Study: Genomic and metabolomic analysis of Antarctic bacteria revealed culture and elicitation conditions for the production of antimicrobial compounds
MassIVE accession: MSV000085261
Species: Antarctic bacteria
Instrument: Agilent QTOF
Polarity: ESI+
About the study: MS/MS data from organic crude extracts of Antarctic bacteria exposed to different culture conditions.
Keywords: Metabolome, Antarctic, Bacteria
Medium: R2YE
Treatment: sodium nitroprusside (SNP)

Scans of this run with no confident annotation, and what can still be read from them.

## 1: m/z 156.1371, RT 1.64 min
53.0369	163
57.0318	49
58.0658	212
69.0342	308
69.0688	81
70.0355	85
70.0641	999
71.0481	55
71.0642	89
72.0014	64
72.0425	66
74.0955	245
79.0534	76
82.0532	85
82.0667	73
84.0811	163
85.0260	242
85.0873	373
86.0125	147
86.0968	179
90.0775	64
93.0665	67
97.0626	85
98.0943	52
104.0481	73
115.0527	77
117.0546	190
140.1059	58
Ion formula probably C9H18NO+. (p = 0.83).
Assigned peaks: 140.1059 = C8H14NO+; 86.0968 = C5H12N+; 84.0811 = C5H10N+; 79.0534 = C6H7+; 74.0955 = C4H12N+; 72.0425 = C3H6NO+; 71.0481 = C4H7O+; 70.0641 = C4H8N+; 69.0688 = C5H9+; 69.0342 = C4H5O+; 58.0658 = C3H8N+; 57.0318 = C3H5O+; 53.0369 = C4H5+

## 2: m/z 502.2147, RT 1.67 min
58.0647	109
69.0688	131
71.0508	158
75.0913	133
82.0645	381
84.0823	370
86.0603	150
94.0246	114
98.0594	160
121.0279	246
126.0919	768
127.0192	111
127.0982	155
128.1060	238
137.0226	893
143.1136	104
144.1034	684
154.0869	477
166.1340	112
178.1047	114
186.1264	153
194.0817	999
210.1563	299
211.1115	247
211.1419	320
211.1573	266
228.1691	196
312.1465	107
Small ions: 86.0603 C4H8NO+, 75.0913 C3H11N2+, 69.0688 C5H9+, 58.0647 C3H8N+. Ranked ion formulas (unconfirmed): C25H32N3O8+ 0.12. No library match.

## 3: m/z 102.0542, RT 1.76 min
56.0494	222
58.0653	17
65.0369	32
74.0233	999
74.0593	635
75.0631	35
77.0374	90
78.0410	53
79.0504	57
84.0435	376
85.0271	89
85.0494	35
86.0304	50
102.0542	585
[M+H]+ of C4H7NO2, probably Homoserine lactone, NC1CCOC1=O. Class: Carboxylic acids and derivatives. (p = 0.76).
Structure candidates for C4H7NO2 [M+H]+, most likely first: 0.76 Homoserine lactone, NC1CCOC1=O; 0.24 something else
Assigned peaks: 102.0542 = C4H8NO2+ (precursor); 85.0271 = C4H5O2+; 84.0435 = C4H6NO+; 74.0593 = C3H8NO+; 74.0233 = C2H4NO2+; 56.0494 = C3H6N+

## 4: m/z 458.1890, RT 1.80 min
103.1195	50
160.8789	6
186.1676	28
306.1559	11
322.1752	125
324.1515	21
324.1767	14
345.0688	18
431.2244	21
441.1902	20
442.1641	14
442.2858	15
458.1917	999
Ion C23H28N3O7+, likely [M+H]+ of C23H27N3O7; structure open. This scan alone may not settle the call. (p = 0.87).
Structure candidates for C23H27N3O7 [M+H]+, most likely first: 0.17 CC1OC(c2cccc(O)c2O)=NC1C(=O)NCCCCCNC(=O)c1cccc(O)c1O (in silico); 0.83 something else
Assigned peaks: 458.1917 = C23H28N3O7+ (precursor); 345.0688 = C16H13N2O7+; 322.1752 = C16H24N3O4+

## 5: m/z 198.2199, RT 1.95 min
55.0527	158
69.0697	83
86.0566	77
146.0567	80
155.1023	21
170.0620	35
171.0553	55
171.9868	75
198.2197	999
The ion is C13H28N+. This scan alone may not settle the call.

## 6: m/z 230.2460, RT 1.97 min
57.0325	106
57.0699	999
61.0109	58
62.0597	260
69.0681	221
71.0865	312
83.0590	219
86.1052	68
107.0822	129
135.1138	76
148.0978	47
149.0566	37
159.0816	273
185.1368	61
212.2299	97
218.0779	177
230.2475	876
Ion C14H32NO+, likely [M+H]+ of C14H31NO; structure open. (p = 0.79).
Assigned peaks: 230.2475 = C14H32NO+ (precursor); 71.0865 = C5H11+; 69.0681 = C5H9+; 62.0597 = C2H8NO+; 57.0699 = C4H9+; 57.0325 = C3H5O+

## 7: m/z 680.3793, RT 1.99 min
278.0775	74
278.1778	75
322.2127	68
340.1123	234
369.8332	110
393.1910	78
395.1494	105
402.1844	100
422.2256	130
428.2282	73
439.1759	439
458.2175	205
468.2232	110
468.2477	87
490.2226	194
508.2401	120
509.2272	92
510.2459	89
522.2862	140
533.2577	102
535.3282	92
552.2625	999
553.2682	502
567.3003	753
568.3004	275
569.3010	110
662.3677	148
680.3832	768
Ion formula probably C31H55N5NaO10+. This scan alone may not settle the call. (p = 0.70).
Assigned peaks: 680.3832 = C31H55N5NaO10+ (precursor); 662.3677 = C31H53N5NaO9+; 510.2459 = C24H36N3O9+; 439.1759 = C17H28N4NaO8+

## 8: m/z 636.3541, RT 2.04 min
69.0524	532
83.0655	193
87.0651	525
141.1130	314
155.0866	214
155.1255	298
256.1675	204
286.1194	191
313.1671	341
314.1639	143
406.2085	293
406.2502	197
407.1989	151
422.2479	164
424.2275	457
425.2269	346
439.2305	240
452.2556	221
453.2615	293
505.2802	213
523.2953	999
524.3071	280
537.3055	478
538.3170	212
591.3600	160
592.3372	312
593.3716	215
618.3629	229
Ion C29H51N5NaO9+, likely [M+Na]+ of C29H51N5O9; structure open. This ion alone may not settle the call. (p = 0.78).
Assigned peaks: 155.1255 = C5H16N4Na+; 155.0866 = C12H11+; 141.1130 = C6H13N4+

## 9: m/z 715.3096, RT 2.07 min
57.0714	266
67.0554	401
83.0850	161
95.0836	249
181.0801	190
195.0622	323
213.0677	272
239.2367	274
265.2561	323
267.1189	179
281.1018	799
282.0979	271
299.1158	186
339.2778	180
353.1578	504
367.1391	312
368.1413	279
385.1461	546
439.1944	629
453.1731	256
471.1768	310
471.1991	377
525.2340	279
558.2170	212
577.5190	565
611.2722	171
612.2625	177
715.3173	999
Small ions: 83.0850 C6H11+, 67.0554 C5H7+. No formula scored well. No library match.

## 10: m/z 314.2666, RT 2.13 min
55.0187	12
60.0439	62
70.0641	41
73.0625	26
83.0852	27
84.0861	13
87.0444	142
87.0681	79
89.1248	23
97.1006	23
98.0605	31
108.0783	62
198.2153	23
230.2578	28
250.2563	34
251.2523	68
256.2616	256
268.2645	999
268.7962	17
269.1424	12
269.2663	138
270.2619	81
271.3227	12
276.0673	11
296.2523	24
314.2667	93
Ion C18H36NO3+, likely [M+H]+ of C18H35NO3; structure open. Class: Carboxylic acids and derivatives. (p = 0.82).
Assigned peaks: 314.2667 = C18H36NO3+ (precursor); 268.2645 = C17H34NO+; 256.2616 = C16H34NO+; 87.0444 = C4H7O2+; 70.0641 = C4H8N+; 60.0439 = C2H6NO+

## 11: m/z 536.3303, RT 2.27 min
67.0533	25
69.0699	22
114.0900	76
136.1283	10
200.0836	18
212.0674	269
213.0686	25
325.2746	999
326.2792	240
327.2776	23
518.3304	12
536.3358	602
[M+H]+ of C26H50NO8P; a weak lead is CCCCCCCC=CCCCCCCCC(=O)OCC(O)COP(=O)(O)OCCNC(=O)CCC or something close to it. Class: Glycerophospholipids. (p = 0.59).
Structure candidates for C26H50NO8P [M+H]+, most likely first: 0.59 CCCCCCCC=CCCCCCCCC(=O)OCC(O)COP(=O)(O)OCCNC(=O)CCC; 0.41 something else
Assigned peaks: 536.3358 = C26H51NO8P+ (precursor); 325.2746 = C20H37O3+; 212.0674 = C6H15NO5P+; 114.0900 = C6H12NO+

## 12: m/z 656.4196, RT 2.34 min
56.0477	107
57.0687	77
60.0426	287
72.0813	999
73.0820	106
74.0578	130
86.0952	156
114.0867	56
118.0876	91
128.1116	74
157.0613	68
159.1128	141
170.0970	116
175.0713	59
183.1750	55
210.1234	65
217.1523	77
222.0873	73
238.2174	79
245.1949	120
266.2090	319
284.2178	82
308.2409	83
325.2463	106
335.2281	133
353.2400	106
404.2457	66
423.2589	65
Ion formula probably C32H58N5O9+. This scan alone may not settle the call. (p = 0.71).
Structure candidates for C32H57N5O9 [M+H]+, most likely first: 0.24 Globomycin, CCCCCCC1OC(=O)CN=C(O)C(C(C)O)N=C(O)C(CO)N=C(O)C(C(C)CC)N=C(O)C(CC(C)C)N(C)C(=O)C1C; 0.05 Stephensiolide G, CCCCCCCCCCCC(=O)NC1C(=O)NC(CO)C(=O)NC(CO)C(=O)NC(C(C)C)C(=O)NC(C(C)C)C(=O)OC1C; 0.71 something else
Assigned peaks: 335.2281 = C14H31N4O5+; 245.1949 = C11H25N4O2+; 238.2174 = C15H28NO+; 222.0873 = C10H12N3O3+; 210.1234 = C10H16N3O2+; 183.1750 = C12H23O+; 175.0713 = C6H11N2O4+; 170.0970 = C12H12N+; 159.1128 = C7H15N2O2+; 157.0613 = C6H9N2O3+; 86.0952 = C5H12N+; 72.0813 = C4H10N+; 57.0687 = C4H9+; 56.0477 = C3H6N+

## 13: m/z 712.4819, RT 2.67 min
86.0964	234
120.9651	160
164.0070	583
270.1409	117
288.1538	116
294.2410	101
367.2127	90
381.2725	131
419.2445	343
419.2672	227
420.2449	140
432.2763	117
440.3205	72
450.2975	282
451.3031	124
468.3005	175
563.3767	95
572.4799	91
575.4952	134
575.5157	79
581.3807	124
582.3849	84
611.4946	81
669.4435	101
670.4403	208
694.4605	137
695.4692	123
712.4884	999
Ion C37H72NNaO8P+, likely [M+Na]+ of C37H72NO8P; structure open. Class: Glycerophospholipids. This scan alone may not settle the call. (p = 0.79).
Assigned peaks: 712.4884 = C37H72NNaO8P+ (precursor); 670.4403 = C34H66NNaO8P+; 669.4435 = C35H67NaO8P+; 582.3849 = C30H58NNaO6P+; 575.5157 = C34H72O4P+; 420.2449 = C18H40NNaO6P+; 419.2672 = C23H41NaO3P+; 164.0070 = C2H8NNaO4P+; 86.0964 = C5H12N+

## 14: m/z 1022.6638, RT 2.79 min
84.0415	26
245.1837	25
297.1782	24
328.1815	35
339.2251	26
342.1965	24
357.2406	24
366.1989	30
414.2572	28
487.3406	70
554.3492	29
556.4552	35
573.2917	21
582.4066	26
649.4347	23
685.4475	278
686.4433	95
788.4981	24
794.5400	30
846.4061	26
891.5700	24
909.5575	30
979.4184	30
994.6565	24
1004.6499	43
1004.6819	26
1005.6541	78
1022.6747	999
Likely Surfactin, CCCCCCCCCCCC1CC(=O)NC(CCC(=O)O)C(=O)NC(CC(C)C)C(=O)NC(CC(C)C)C(=O)NC(C(C)C)C(=O)NC(CC(=O)O)C(=O)NC(CC(C)C)C(=O)NC(CC(C)C)C(=O)O1 or a close isomer (C52H91N7O13, [M+H]+). Class: Peptidomimetics. This scan alone may not settle the call. (p = 0.90).
Structure candidates for C52H91N7O13 [M+H]+, most likely first: 0.26 Surfactin B, CC(C)CCCCCCCCC1CC(=O)NC(CCC(=O)O)C(=O)NC(CC(C)C)C(=O)NC(CC(C)C)C(=O)NC(C(C)C)C(=O)NC(CC(=O)O)C(=O)NC(CC(C)C)C(=O)NC(CC(C)C)C(=O)O1; 0.11 Surfactin, CCCCCCCCCCCC1CC(=O)NC(CCC(=O)O)C(=O)NC(CC(C)C)C(=O)NC(CC(C)C)C(=O)NC(C(C)C)C(=O)NC(CC(=O)O)C(=O)NC(CC(C)C)C(=O)NC(CC(C)C)C(=O)O1; 0.10 CCC(C)CCCCCCCC1CC(=O)NC(CCC(=O)O)C(=O)NC(CC(C)C)C(=O)NC(CC(C)C)C(=O)NC(C(C)C)C(=O)NC(CC(=O)O)C(=O)NC(CC(C)C)C(=O)NC(CC(C)C)C(=O)O1; 0.07 CCC(C)C1NC(=O)C(CC(C)C)NC(=O)C(CC(=O)O)NC(=O)C(C(C)C)NC(=O)C(CC(C)C)NC(=O)C(CC(C)C)NC(=O)C(CCC(=O)O)NC(=O)CC(CCCCCCCCC(C)C)OC1=O; 0.46 something else
Assigned peaks: 1022.6747 = C52H92N7O13+ (precursor); 1005.6541 = C52H89N6O13+

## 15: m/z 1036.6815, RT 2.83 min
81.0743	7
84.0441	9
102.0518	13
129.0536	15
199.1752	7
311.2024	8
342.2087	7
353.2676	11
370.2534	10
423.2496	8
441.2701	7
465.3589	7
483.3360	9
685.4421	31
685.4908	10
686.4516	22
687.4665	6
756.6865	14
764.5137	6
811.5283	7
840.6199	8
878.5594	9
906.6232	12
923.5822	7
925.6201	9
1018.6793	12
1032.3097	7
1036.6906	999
Ion formula probably C53H94N7O13+. Class: Peptidomimetics. (p = 0.58).
Assigned peaks: 1036.6906 = C53H94N7O13+ (precursor); 1018.6793 = C53H92N7O12+; 923.5822 = C50H79N6O10+; 129.0536 = C6H9O3+; 84.0441 = C4H6NO+
